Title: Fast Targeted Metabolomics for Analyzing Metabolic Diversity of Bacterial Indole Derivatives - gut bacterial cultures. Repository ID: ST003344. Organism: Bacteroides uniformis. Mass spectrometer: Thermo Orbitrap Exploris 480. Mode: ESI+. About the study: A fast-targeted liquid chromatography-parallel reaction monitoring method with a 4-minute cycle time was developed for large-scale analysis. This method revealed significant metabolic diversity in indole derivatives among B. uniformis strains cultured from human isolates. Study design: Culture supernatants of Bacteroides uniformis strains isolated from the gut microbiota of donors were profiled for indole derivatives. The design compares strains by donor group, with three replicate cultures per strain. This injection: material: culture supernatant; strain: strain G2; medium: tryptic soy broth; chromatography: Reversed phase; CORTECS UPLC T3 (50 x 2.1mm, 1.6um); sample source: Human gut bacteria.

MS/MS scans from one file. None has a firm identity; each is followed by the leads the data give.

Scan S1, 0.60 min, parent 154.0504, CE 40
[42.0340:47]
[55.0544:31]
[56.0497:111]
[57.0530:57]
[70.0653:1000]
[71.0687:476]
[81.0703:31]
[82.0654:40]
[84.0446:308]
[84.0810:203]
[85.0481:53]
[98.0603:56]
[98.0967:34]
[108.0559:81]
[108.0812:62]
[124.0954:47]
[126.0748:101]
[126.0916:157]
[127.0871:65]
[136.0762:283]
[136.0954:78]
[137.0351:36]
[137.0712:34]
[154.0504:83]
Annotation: Tentative composition C7H8NO3+.
Peak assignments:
42.0340 C2H4N+ (C5H4O3 lost)
56.0497 C3H6N+ (C4H2O3 lost)
70.0653 C4H8N+ (C3O3 lost)
84.0446 C4H6NO+ (C3H2O2 lost)
98.0603 C5H8NO+ (C2O2 lost)
154.0504 C7H8NO3+ (precursor)

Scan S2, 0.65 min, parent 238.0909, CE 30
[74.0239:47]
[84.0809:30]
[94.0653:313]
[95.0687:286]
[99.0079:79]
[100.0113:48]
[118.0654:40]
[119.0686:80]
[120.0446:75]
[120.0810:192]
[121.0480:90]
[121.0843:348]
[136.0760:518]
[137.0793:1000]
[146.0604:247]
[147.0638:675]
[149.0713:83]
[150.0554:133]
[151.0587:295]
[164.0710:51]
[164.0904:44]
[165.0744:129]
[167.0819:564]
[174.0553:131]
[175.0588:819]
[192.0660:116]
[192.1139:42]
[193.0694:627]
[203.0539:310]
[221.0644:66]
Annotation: Ion formula C11H13N2O4+; adduct and structure open. The selected precursor is its M+1 isotope peak.

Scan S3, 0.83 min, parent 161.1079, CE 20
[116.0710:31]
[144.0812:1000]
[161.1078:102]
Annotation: C10H13N2+; most likely C10H12N2 as [M+H]+. No structure assigned.
Possible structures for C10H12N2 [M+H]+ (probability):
18% Tryptamine, NCCc1c[nH]c2ccccc12
5% (2-methyl-3H-indol-5-yl)methanamine, CC1=Nc2ccc(CN)cc2C1
77% other
Peak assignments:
144.0812 C10H10N+ (NH3 lost)
161.1078 C10H13N2+ (precursor)

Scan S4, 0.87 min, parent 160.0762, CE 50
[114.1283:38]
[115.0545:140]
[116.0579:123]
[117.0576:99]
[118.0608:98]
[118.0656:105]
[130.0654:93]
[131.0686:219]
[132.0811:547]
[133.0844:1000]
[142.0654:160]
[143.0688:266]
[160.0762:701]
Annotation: C10H10NO+; most likely C10H9NO as [M+H]+. No structure assigned.

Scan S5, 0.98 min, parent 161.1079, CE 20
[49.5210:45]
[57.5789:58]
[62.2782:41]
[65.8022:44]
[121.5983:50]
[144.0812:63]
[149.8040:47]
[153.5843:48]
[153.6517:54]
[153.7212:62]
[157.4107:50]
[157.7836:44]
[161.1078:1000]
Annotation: Tentative composition C10H13N2+. A better scan would help confirm this.

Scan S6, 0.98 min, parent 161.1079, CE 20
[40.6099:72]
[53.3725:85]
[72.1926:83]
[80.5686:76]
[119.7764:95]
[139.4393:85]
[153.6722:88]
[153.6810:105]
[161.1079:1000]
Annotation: Tentative composition C10H13N2+. A better scan would help confirm this.

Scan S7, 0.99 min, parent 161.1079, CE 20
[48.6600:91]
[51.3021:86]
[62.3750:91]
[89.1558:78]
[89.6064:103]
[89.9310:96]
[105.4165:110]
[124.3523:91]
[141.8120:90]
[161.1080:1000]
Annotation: Tentative composition C10H13N2+. A better scan would help confirm this.

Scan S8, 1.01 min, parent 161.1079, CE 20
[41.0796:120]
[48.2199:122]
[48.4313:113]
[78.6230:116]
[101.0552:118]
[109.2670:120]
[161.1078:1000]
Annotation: Tentative composition C10H13N2+. A better scan would help confirm this.

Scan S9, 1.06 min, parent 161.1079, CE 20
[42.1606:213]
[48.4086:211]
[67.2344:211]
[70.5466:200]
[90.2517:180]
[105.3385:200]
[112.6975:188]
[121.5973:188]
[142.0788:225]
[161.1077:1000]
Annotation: Tentative composition C10H13N2+. A better scan would help confirm this.

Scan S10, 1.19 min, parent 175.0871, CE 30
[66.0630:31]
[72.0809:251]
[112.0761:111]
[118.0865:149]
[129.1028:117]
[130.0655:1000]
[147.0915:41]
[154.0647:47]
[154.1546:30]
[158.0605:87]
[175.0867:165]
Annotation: [M+H]+ of C10H10N2O, probably indole-3-acetamide, NC(=O)Cc1c[nH]c2ccccc12.
Possible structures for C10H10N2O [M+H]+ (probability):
72% indole-3-acetamide, NC(=O)Cc1c[nH]c2ccccc12
5% N-(1H-indol-3-ylmethyl)formamide, O=CNCc1c[nH]c2ccccc12
23% other
Peak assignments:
130.0655 C9H8N+ indolylmethyl (quinolinium)
147.0915 C9H11N2+ (CO lost)
158.0605 C10H8NO+ (NH3 lost)
175.0867 C10H11N2O+ (precursor)

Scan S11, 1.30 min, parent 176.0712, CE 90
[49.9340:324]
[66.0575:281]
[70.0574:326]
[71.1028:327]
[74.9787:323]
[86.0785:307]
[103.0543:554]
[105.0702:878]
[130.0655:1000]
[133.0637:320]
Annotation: C10H10NO2+; most likely C10H9NO2 as [M+H]+. No structure assigned. A better scan would help confirm this.
Possible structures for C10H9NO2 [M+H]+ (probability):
13% Indole-3-acetic acid, O=C(O)Cc1c[nH]c2ccccc12
87% other
Peak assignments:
103.0543 C8H7+ (C2H3NO2 lost)
105.0702 C8H9+ (C2HNO2 lost)
130.0655 C9H8N+ (CH2O2 lost)

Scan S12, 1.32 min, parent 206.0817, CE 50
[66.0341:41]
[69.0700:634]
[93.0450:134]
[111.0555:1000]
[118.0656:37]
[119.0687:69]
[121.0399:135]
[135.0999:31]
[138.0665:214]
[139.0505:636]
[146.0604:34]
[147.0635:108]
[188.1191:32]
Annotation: Tentative composition C11H12NO3+. A better scan would help confirm this. Some main peaks are unassigned, so the spectrum may be mixed.

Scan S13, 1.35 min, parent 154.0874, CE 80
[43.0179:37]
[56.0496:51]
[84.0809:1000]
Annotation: Ion formula C8H12NO2+; adduct and structure open.
Possible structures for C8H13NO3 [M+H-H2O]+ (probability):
21% 1-acetylpiperidine-2-carboxylic acid, CC(=O)N1CCCCC1C(=O)O
79% other
Peak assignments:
56.0496 C3H6N+ (C5H6O2 lost)
84.0809 C5H10N+ (C3H2O2 lost)

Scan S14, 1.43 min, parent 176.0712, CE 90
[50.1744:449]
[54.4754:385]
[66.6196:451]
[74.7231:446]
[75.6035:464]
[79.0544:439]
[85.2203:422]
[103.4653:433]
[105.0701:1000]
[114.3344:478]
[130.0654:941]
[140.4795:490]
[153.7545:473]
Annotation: Tentative composition C10H10NO2+. A better scan would help confirm this. Some main peaks are unassigned, so the spectrum may be mixed.

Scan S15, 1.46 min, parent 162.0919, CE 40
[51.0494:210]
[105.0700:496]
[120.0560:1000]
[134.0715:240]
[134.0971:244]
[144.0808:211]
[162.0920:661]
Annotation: C10H12NO+; most likely C10H11NO as [M+H]+. No structure assigned.
